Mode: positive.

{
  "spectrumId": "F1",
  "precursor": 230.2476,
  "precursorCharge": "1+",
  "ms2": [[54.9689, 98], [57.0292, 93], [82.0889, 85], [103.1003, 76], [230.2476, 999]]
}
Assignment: Tentative composition C14H32NO+. Observed at 256 s. Energy setting: 30.

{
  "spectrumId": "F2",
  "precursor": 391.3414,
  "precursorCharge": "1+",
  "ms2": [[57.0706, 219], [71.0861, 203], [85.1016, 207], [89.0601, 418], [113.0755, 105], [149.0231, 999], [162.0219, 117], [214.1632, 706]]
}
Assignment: Tentative composition C22H47O5+. The spectrum may be mixed. Observed at 259 s. Energy setting: 30.

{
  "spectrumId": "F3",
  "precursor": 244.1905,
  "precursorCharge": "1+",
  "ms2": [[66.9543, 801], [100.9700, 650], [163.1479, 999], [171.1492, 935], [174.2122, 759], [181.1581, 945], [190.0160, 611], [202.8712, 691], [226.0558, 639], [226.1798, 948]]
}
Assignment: Tentative composition C13H26NO3+. Some main peaks are unassigned, so the spectrum may be mixed. Observed at 260 s. Energy setting: 30.

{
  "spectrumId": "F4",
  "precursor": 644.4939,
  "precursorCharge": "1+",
  "ms2": [[59.9640, 65], [83.0378, 62], [89.0600, 999, "C4H9O2+"], [133.0858, 648, "C6H13O3+"], [177.1118, 150, "C8H17O4+"], [214.8577, 62], [255.8161, 66], [330.2729, 66], [465.3011, 63], [516.3426, 58], [533.5671, 61]]
}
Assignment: C32H70NO11+; most likely C32H66O11 as [M+NH4]+. No structure assigned. Class: Organooxygen compounds. Observed at 258 s. Energy setting: 30.
Possible structures for C32H66O11 [M+NH4]+ (probability): CCCCCCCCCCCCOCCOCCOCCOCCOCCOCCOCCOCCOCCOCCO, p=20% | CC(C)CC(C)CC(CC(C)C)OCCOCCOCCOCCOCCOCCOCCOCCOCCOCCO, p=6% | CCCCCCCCCCC(C)OCCOCCOCCOCCOCCOCCOCCOCCOCCOCCO (in silico), p=4% | none of these, p=70%

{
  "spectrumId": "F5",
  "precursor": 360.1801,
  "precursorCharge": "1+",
  "ms2": [[69.0724, 206], [105.0337, 250, "C7H5O+"], [150.0478, 221], [163.0752, 999, "C10H11O2+"], [178.1670, 187], [200.7769, 196], [323.1153, 196]]
}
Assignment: Tentative composition C20H26NO5+. Observed at 258 s. Energy setting: 30.
Possible structures for C20H22O5 [M+NH4]+ (probability): Di(propylene glycol) dibenzoate, CC(COCC(C)OC(=O)c1ccccc1)OC(=O)c1ccccc1, p=30% | 2-(2-benzoyloxypropoxy)propyl benzoate, CC(COC(=O)c1ccccc1)OCC(C)OC(=O)c1ccccc1, p=3% | none of these, p=67%

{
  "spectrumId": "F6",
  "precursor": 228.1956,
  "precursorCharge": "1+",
  "ms2": [[55.0548, 137, "C4H7+"], [69.0704, 246, "C5H9+"], [81.0703, 481, "C6H9+"], [81.8866, 120], [83.0858, 326, "C6H11+"], [95.0858, 780, "C7H11+"], [97.0652, 177, "C6H9O+"], [97.1014, 315, "C7H13+"], [97.1245, 124], [109.1013, 753, "C8H13+"], [118.0922, 143], [133.1012, 198, "C10H13+ loss of C3H13NO2"], [146.0380, 999], [175.1479, 501, "C13H19+ loss of 2 H2O + NH3"], [212.1844, 134]]
}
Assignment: Ion formula C13H26NO2+; adduct and structure open. Observed at 258 s. Energy setting: 30.

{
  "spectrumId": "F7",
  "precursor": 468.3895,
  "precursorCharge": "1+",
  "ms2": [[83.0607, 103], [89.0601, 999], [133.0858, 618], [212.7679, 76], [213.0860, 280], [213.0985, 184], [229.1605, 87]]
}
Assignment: C24H54NO7+; most likely C24H50O7 as [M+NH4]+. No structure assigned. A better scan would help confirm this. Observed at 257 s. Energy setting: 30.
Possible structures for C24H50O7 [M+NH4]+ (probability): Hexaethylene glycol monododecyl ether, CCCCCCCCCCCCOCCOCCOCCOCCOCCOCCO, p=10% | CCCCCCCCCCC(C)OCCOCCOCCOCCOCCOCCO (in silico), p=7% | CC(C)CC(C)CC(CC(C)C)OCCOCCOCCOCCOCCOCCO, p=3% | none of these, p=80%

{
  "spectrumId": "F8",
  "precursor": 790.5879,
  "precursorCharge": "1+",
  "ms2": [[87.0445, 159, "C4H7O2+"], [89.0600, 999, "C4H9O2+"], [133.0857, 672, "C6H13O3+"], [177.1119, 139, "C8H17O4+"], [212.8174, 382], [212.8295, 140], [256.1999, 84], [263.3018, 78], [277.9148, 66], [287.3538, 74], [318.7955, 79], [348.2635, 79], [530.9283, 86], [536.8177, 89]]
}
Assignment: Tentative composition C39H84NO14+. The call may need more than this one scan. Observed at 260 s. Energy setting: 30.
Possible structures for C39H80O14 [M+NH4]+ (probability): CCCCCCCCCCCCCOCCOCCOCCOCCOCCOCCOCCOCCOCCOCCOCCOCCOCCO, p=19% | CC(C)CCCCCCCCCCOCCOCCOCCOCCOCCOCCOCCOCCOCCOCCOCCOCCOCCO, p=3% | none of these, p=78%

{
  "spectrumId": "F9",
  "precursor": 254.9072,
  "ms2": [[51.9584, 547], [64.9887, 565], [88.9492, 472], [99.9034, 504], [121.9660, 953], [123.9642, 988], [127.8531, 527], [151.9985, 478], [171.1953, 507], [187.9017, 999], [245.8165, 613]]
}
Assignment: Likely inorganic or metal-containing ion. Observed at 257 s. Energy setting: 30.

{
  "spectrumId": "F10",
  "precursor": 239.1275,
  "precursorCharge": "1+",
  "ms2": [[59.0498, 197, "C3H7O+"], [80.0695, 66], [89.0600, 999, "C4H9O2+"], [105.0336, 214, "C7H5O+"], [133.0856, 199, "C6H13O3+"], [133.9773, 75], [134.1482, 73], [154.9155, 85], [163.0749, 229, "C10H11O2+ loss of C3H8O2"], [207.1373, 75], [210.8830, 73], [211.9333, 563], [219.9077, 74]]
}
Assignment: C13H19O4+; most likely C13H18O4 as [M+H]+. No structure assigned. The spectrum may be mixed. Observed at 260 s. Energy setting: 30.

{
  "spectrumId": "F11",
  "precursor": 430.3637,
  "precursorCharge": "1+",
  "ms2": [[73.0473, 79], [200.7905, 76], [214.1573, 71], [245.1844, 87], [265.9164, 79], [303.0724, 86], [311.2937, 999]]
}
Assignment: Ranked ion formulas (unconfirmed): C23H48N3O4+ (37% of fragment height). The spectrum may be mixed. Observed at 259 s. Energy setting: 30.

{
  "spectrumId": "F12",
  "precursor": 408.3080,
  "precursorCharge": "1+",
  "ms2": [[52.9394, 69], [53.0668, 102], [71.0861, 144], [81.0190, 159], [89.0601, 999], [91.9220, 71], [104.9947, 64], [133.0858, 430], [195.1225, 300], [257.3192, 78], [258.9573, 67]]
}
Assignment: Small ions: 133.0858 C6H13O3+, 89.0601 C4H9O2+, 71.0861 C5H11+. Commonly read as 133.0858 (polyethylene glycol unit), 89.0601 (polyethylene glycol unit), though other structures fit. The spectrum may be mixed. Observed at 257 s. Energy setting: 30.

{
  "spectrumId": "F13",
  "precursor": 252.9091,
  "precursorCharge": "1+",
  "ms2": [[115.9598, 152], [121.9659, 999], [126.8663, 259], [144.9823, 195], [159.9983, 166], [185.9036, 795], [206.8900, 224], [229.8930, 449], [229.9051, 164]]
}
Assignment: Likely inorganic or metal-containing ion. Observed at 260 s. Energy setting: 30.

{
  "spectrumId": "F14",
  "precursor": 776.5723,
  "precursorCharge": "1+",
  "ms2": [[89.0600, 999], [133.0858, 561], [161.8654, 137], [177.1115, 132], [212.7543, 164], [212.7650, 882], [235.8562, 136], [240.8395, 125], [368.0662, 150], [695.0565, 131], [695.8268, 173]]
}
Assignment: Tentative composition C38H82NO14+. The call may need more than this one scan. Observed at 257 s. Energy setting: 30.

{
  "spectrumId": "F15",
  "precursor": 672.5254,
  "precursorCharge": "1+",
  "ms2": [[53.0103, 51], [79.0899, 52], [87.0444, 62, "C4H7O2+"], [89.0600, 999, "C4H9O2+"], [133.0856, 618, "C6H13O3+"], [177.1116, 100, "C8H17O4+"], [213.8053, 142], [213.8184, 165], [216.2454, 49], [351.2917, 47]]
}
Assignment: C34H74NO11+; most likely C34H70O11 as [M+NH4]+. No structure assigned. Class: Organooxygen compounds. Observed at 260 s. Energy setting: 30.
Possible structures for C34H70O11 [M+NH4]+ (probability): CCCCCCCCCCCCCCOCCOCCOCCOCCOCCOCCOCCOCCOCCOCCO, p=28% | CCCCCCCCCCCCC(C)OCCOCCOCCOCCOCCOCCOCCOCCOCCOCCO (in silico), p=5% | none of these, p=67%

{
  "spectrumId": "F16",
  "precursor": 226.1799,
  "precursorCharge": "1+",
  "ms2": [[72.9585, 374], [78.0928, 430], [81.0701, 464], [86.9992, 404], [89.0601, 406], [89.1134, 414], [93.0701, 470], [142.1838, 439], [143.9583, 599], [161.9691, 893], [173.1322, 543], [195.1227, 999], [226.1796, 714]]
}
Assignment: Tentative composition C13H24NO2+. A better scan would help confirm this. Some main peaks are unassigned, so the spectrum may be mixed. The spectrum may be mixed. Observed at 259 s. Energy setting: 30.

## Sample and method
Instrument: Thermo Q Exactive HF-X Orbitrap
Sample metadata: run type: pooled QC; method: reversed phase C30, polarity switching; sec fraction: QC Pool; material: Blood (plasma); sample source: Plasma VLDL Fraction; chromatography: Reversed phase; Thermo Accucore C30 (150 x 2.1 mm, 2.6 µm)
Dataset: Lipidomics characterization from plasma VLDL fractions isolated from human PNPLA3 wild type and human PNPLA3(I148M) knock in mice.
